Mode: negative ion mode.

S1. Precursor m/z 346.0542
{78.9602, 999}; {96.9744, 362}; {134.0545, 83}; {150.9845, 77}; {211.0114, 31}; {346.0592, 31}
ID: Tentatively adenosine 5'-monophosphate, Nc1ncnc2c1ncn2C1OC(COP(=O)(O)O)C(O)C1O (C10H14N5O7P, [M-H]-). Estimated probability 0.52. Observed at 7.4 min.
Peaks:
78.9602 O3P-
Structure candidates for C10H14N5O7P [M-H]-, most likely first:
adenosine 5'-monophosphate, Nc1ncnc2c1ncn2C1OC(COP(=O)(O)O)C(O)C1O 52%
other 48%

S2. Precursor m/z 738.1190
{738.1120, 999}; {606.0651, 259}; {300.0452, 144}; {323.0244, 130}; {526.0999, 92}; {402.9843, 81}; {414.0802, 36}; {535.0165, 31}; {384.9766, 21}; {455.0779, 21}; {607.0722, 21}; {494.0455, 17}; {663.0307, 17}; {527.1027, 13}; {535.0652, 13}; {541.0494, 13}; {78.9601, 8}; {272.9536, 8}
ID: Tentative composition C22H34N3O21P2-. A better scan would help confirm this. Estimated probability 0.68. Observed at 7.4 min.
Peaks:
738.1120 C22H34N3O21P2- (precursor)
663.0307 C20H25O21P2- (C2H9N3 lost)

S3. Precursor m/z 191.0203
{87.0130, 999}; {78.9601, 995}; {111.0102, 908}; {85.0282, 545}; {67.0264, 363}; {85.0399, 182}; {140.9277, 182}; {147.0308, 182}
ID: C6H7O7-; most likely C6H8O7 as [M-H]-. No structure assigned. Some main peaks are unassigned, so the spectrum may be mixed. Observed at 7.4 min.

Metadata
Species: Homo sapiens
Instrument: ABI Sciex 6600 TripleTOF
Genotype: circLARP2 knockout
Strain: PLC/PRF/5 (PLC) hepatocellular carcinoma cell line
Material: Cultured cells
Sample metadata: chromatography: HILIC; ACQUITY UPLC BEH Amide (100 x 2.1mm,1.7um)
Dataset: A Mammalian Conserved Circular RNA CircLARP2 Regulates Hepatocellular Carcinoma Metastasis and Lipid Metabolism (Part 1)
